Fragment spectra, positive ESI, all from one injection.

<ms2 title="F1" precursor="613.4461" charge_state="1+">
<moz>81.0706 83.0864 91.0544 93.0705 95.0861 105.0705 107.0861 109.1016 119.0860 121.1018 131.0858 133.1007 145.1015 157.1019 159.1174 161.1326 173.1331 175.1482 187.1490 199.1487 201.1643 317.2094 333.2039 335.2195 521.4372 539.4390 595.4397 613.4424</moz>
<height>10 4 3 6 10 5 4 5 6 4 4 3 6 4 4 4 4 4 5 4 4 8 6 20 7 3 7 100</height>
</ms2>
Likely formula C36H62O6 ([M+Na]+, ion C36H62NaO6+). A better scan would help confirm this. tR 10.7 min.

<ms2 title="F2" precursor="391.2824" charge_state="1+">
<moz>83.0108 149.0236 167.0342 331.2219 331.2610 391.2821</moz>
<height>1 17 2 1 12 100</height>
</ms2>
Precursor loses C2H4O2 to 331.2610. Fragment formulas: 331.2610 C20H36NaO2+, 83.0108 C2H4NaO2+. Best ion formula, uncertain: C22H40NaO4+. tR 10.8 min.

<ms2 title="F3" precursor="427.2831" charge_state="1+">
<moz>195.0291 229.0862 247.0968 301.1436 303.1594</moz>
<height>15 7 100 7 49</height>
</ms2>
Candidate ion formulas, none certain: C27H39O4+ (88% of fragment height). tR 10.7 min.

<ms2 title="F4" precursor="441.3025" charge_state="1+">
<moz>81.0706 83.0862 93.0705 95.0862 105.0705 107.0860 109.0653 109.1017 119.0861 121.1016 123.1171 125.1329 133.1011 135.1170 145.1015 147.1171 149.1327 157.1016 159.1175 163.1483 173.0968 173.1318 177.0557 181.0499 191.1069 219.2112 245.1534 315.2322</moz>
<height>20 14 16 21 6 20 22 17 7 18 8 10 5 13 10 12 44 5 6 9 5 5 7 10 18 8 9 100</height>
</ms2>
Fragment formulas: 315.2322 C21H31O2+, 149.1327 C11H17+. Likely formula C28H40O4 ([M+H]+, ion C28H41O4+). tR 10.7 min.
Candidates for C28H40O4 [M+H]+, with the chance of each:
Jiangxienone, CC(C)C(C)C=CC(C)C1CCC2C(=CC(=O)OC3(C)CCC=CC3=O)C(=O)CCC21C: 0.16
something else: 0.84

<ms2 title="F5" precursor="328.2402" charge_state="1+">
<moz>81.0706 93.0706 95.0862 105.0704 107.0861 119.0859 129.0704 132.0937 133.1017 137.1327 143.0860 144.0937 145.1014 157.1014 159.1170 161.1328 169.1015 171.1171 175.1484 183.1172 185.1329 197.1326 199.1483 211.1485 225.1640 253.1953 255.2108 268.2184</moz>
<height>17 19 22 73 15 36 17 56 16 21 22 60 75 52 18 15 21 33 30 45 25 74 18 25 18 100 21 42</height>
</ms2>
Fragments with one fitting formula: 157.1014 C12H13+, 145.1014 C11H13+, 105.0704 C8H9+. tR 10.8 min.

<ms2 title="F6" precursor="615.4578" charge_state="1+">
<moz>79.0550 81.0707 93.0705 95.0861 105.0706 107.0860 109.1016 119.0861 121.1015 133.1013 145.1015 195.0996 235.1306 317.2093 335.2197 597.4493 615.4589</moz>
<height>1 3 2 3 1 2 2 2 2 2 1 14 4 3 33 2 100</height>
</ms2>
Assigned ions: 335.2197 C18H32NaO4+, 195.0996 C9H16NaO3+. Likely formula C36H64O6 ([M+Na]+, ion C36H64NaO6+). Class: Fatty Acyls. tR 11.0 min.

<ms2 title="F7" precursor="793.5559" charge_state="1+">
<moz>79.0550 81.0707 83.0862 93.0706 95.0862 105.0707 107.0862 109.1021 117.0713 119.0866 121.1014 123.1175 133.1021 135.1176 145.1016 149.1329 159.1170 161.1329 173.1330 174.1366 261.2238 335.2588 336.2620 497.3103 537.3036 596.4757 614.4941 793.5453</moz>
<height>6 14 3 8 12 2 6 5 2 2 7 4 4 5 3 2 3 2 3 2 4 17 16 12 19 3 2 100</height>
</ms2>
Fragments with one fitting formula: 95.0862 C7H11+, 93.0706 C7H9+, 81.0707 C6H9+. tR 11.2 min.

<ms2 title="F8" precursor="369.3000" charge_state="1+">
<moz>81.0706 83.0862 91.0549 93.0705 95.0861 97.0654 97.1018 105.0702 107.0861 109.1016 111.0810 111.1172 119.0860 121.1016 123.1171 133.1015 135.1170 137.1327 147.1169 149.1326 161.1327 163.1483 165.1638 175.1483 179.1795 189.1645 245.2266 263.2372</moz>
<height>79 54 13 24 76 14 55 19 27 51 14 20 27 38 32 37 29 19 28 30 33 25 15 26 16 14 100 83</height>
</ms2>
Fragment formulas: 263.2372 C18H31O+, 81.0706 C6H9+. Likely formula C22H40O4 ([M+H]+, ion C22H41O4+). Class: Fatty Acyls. tR 10.8 min.
Candidates, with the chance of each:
2-(2-hydroxyethoxy)ethyl (9Z,12Z)-octadeca-9,12-dienoate, CCCCCC=CCC=CCCCCCCCC(=O)OCCOCCO as [M+H]+: 0.44
2-(2-hydroxyethoxy)ethyl (Z,12R)-12-hydroxyoctadec-9-enoate, CCCCCCC(O)CC=CCCCCCCCC(=O)OCCOCCO as [M+H-H2O]+: 0.03
something else: 0.53

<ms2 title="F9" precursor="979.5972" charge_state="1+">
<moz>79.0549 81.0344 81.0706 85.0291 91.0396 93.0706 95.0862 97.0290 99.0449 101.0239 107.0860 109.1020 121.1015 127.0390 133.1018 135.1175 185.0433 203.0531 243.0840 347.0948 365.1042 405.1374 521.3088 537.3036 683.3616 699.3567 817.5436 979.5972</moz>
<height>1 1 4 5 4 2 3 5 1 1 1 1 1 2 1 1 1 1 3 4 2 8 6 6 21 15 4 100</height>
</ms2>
Precursor loses C6H10O5 to 817.5436. Fragments with one fitting formula: 97.0290 C5H5O2+, 91.0396 C3H7O3+, 85.0291 C4H5O2+. tR 10.7 min.

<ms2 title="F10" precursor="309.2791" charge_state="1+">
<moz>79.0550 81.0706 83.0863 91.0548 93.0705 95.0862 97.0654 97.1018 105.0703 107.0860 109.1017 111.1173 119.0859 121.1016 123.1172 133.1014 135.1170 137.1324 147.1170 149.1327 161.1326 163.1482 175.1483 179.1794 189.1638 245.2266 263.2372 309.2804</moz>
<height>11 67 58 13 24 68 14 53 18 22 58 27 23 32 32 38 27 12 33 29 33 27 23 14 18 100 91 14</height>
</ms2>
Precursor loses C2H6O to 263.2372. A weak lead: FA 18:2 ethyl ester, C20H36O2, [M+H]+. tR 10.8 min.

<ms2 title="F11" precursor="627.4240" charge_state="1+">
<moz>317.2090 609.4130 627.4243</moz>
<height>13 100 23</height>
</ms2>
Precursor loses H2O to 609.4130. Fragment formulas: 609.4130 C36H58NaO6+, 317.2090 C18H30NaO3+. Best ion formula, uncertain: C36H60NaO7+. tR 10.7 min.

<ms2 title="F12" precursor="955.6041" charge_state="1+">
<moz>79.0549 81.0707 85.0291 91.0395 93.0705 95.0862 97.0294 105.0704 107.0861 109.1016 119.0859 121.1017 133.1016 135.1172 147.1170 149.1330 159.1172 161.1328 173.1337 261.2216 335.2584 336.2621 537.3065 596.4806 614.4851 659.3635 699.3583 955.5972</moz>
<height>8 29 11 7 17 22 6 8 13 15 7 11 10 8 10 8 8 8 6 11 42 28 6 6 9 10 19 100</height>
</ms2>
Fragments with one fitting formula: 95.0862 C7H11+, 93.0705 C7H9+, 81.0707 C6H9+. tR 10.9 min.

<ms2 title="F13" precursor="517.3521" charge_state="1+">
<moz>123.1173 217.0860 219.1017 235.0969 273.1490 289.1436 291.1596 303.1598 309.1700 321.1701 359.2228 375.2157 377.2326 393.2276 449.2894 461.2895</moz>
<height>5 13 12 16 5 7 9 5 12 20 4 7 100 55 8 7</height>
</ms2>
Fragments: 393.2276 C22H33O6+, 377.2326 C22H33O5+, 321.1701 C18H25O5+. Likely formula C31H48O6 ([M+H]+, ion C31H49O6+). tR 10.8 min.

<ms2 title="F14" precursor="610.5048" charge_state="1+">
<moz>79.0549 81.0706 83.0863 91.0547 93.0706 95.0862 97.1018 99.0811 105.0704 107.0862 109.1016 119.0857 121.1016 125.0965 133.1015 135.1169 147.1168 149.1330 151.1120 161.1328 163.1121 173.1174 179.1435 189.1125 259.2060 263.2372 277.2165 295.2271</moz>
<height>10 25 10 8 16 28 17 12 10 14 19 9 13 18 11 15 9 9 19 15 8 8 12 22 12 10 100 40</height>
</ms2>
Assigned ions: 295.2271 C18H31O3+, 277.2165 C18H29O2+, 95.0862 C7H11+, 81.0706 C6H9+. Likely formula C36H64O6 ([M+NH4]+, ion C36H68NO6+). tR 10.8 min.

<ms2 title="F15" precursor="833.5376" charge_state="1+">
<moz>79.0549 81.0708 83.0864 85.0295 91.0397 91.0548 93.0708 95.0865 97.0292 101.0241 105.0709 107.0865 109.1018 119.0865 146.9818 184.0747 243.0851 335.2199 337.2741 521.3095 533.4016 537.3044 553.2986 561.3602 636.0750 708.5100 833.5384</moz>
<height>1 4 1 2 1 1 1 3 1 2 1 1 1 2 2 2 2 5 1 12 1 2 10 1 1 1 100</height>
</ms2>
Fragments with one fitting formula: 101.0241 C4H5O3+, 95.0865 C7H11+, 81.0708 C6H9+. tR 10.7 min.

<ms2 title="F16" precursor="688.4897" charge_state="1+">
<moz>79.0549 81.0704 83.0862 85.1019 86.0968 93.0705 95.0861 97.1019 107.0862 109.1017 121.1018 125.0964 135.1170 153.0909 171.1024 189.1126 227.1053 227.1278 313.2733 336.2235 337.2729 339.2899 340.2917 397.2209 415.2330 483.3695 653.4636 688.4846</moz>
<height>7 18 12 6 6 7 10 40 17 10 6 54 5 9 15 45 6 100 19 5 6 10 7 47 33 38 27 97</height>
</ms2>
Fragments with one fitting formula: 125.0964 C8H13O+, 97.1019 C7H13+, 81.0704 C6H9+. Candidate ion formulas, none certain: C39H66N3O7+ (92% of fragment height). tR 10.9 min.

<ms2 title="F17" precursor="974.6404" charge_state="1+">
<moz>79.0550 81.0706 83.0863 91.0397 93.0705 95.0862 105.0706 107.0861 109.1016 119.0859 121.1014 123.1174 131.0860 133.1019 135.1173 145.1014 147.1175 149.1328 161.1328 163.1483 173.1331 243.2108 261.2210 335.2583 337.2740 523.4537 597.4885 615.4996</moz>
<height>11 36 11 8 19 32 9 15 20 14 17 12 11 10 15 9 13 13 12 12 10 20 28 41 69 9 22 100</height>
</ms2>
Fragments with one fitting formula: 109.1016 C8H13+, 95.0862 C7H11+, 81.0706 C6H9+. tR 10.7 min.

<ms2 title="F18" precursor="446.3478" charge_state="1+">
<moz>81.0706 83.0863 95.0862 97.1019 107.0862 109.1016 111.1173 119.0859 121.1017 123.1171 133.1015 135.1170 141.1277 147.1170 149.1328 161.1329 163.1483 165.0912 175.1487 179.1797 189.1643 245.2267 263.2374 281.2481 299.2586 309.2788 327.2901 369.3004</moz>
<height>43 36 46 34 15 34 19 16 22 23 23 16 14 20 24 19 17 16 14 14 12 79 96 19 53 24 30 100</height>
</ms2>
Candidate ion formulas, none certain: C24H48NO6+ (92% of fragment height). If C24H48NO6+: peaks explained: 369.3004 C22H41O4+, 299.2586 C18H35O3+, 245.2267 C18H29+, 95.0862 C7H11+, 83.0863 C6H11+, 81.0706 C6H9+. tR 10.6 min.

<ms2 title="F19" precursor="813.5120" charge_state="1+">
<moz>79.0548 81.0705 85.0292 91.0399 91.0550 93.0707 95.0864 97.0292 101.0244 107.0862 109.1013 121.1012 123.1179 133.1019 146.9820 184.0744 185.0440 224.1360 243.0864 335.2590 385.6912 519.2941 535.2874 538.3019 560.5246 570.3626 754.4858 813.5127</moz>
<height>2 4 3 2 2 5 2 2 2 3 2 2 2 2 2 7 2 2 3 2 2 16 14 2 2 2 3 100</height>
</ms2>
Fragments with one fitting formula: 93.0707 C7H9+, 85.0292 C4H5O2+, 81.0705 C6H9+. tR 10.7 min.

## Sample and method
Organism: Mus musculus
MS platform: Q Exactive
Preparation in this study: Fecal samples extracted with methanol-water (4:1) with sulfadimethoxine internal standard; reverse-phase C18 LC-MS on Q Exactive, positive electrospray.
Study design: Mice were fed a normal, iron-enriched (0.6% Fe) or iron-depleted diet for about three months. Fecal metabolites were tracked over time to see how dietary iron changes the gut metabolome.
Run details: health: healthy; method: C18 reverse phase, positive ESI, Q Exactive; material: feces; extract: methanol-water (4:1)
Data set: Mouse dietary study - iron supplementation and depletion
